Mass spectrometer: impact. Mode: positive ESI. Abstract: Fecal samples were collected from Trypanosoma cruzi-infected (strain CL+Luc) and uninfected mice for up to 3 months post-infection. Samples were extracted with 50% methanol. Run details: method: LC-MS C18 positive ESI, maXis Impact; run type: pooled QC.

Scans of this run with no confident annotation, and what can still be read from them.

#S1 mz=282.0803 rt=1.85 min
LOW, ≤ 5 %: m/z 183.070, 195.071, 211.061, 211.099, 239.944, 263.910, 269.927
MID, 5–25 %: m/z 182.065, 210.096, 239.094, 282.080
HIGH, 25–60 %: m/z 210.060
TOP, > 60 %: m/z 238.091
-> Candidate ion formulas, none certain: C13H16NO4S+ 0.85. The first would be C13H15NO4S as [M+H]+. Assuming C13H16NO4S+: assigned ions: 238.091 C12H16NO2S+, 210.096 C11H16NOS+, 210.060 C10H12NO2S+, 182.065 C9H12NOS+. Precursor loses CO2 to 238.091.

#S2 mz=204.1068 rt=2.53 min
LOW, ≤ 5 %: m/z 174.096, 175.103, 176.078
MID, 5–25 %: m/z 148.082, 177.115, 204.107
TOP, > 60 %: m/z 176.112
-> Candidate ion formulas, none certain: C9H18NO2S+ 0.50. Precursor loses CO to 176.112.

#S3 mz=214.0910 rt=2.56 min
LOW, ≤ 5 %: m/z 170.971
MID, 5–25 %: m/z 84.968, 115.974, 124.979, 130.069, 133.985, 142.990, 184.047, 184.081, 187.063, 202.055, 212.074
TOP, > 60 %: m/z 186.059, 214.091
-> Candidate ion formulas, none certain: C10H16NO2S+ 0.20. Precursor loses C2H4 to 186.059.

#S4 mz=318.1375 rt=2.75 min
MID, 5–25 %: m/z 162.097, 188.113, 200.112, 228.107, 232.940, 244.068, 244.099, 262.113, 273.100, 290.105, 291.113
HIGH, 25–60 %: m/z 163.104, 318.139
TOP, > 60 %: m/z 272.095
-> Candidate ion formulas, none certain: C14H24NO5S+ 0.13. Precursor loses C2H4 to 290.105, C2H6O to 272.095.

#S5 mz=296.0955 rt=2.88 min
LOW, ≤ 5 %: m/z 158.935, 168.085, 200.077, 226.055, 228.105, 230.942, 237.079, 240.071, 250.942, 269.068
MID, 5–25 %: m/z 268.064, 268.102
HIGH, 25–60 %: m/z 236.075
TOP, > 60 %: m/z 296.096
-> Precursor loses CO to 268.102, C2H4 to 268.064, C2H4O2 to 236.075.

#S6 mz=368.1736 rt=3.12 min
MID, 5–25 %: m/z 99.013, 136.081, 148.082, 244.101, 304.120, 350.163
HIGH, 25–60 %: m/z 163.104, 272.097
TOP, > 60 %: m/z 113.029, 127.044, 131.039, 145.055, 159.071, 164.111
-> Precursor loses H2O to 350.163.

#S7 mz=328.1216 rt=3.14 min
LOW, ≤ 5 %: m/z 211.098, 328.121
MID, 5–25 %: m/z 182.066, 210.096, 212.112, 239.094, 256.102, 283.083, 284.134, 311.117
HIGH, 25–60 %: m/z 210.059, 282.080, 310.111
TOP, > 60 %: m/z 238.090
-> Candidate ion formulas, none certain: C15H22NO5S+ 0.40. Precursor loses H2O to 310.111, CO2 to 284.134, C2H6O to 282.080.

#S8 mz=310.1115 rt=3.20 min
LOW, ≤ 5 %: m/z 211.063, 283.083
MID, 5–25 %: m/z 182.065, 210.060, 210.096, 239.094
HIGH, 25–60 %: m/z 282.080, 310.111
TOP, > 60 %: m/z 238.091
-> Candidate ion formulas, none certain: C15H20NO4S+ 0.63. The first would be C15H19NO4S as [M+H]+. Assuming C15H20NO4S+: main product ions: 282.080 C13H16NO4S+, 238.091 C12H16NO2S+, 210.096 C11H16NOS+, 210.060 C10H12NO2S+, 182.065 C9H12NOS+. Precursor loses C2H4 to 282.080.

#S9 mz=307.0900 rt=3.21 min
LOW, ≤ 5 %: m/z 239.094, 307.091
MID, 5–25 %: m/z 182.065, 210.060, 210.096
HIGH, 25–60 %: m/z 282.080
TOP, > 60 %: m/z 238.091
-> Likely metal adduct ion. (p = 0.63)

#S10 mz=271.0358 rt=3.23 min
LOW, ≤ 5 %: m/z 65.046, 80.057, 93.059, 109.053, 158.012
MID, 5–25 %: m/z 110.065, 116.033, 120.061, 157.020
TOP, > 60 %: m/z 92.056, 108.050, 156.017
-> Best ion formula, uncertain: C9H11N4O2S2+. This scan alone may not settle the call. Some main peaks are unassigned, so the spectrum may be mixed.

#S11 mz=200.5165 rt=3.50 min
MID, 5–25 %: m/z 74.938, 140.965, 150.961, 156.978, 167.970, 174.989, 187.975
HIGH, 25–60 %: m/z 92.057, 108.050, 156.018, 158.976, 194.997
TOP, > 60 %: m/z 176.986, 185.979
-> Likely inorganic or metal-containing ion. (p = 0.80)

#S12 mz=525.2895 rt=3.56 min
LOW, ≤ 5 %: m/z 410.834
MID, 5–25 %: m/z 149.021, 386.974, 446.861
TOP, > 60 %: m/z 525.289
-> Best ion formula, uncertain: C22H46NaO12+. This ion alone may not settle the call.

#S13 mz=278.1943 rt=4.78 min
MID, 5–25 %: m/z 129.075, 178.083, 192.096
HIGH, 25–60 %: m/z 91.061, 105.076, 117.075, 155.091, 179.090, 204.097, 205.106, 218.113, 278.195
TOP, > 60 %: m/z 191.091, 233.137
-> Best ion formula, uncertain: C20H24N+. This scan alone may not settle the call. Some main peaks are unassigned, so the spectrum may be mixed.

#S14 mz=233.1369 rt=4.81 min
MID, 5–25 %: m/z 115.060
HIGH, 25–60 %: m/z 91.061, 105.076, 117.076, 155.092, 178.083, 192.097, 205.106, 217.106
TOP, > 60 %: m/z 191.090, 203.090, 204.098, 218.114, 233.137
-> Candidate ion formulas, none certain: C15H21S+ 0.77. Assuming C15H21S+: assigned ions: 217.106 C14H17S+, 205.106 C13H17S+, 203.090 C13H15S+, 191.090 C12H15S+. Precursor loses C2H4 to 205.106, C3H6 to 191.090.

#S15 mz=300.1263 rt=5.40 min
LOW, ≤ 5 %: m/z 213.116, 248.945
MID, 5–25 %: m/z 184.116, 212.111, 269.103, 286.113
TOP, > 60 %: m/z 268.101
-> Candidate ion formulas, none certain: C14H22NO4S+ 0.27. Precursor loses CH4O to 268.101.

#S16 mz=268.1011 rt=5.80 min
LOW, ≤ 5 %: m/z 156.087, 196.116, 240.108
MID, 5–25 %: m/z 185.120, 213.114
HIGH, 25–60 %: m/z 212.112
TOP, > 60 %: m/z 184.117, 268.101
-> Candidate ion formulas, none certain: C13H18NO3S+ 0.80. The first would be C13H17NO3S as [M+H]+. Assuming C13H18NO3S+: fragment formulas: 212.112 C11H18NOS+, 196.116 C11H18NS+, 184.117 C10H18NS+.

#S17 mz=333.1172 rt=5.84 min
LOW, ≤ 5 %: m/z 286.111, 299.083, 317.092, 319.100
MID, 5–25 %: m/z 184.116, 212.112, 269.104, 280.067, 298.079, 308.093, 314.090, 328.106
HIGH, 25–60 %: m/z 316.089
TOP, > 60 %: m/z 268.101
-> Likely metal adduct ion. (p = 0.62)

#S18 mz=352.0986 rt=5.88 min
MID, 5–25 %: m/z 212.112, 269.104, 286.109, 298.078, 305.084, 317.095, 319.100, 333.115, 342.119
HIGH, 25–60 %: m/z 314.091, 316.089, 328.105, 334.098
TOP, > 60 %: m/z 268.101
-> [M+K]+ of C18H19NO4, probably Coumarin 314, CCOC(=O)c1cc2cc3c4c(c2oc1=O)CCCN4CCC3.

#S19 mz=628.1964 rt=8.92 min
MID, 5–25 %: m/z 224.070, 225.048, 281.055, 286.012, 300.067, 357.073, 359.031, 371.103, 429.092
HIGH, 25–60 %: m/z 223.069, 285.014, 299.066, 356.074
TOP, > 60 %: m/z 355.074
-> Likely siloxane background ion. (p = 0.95)
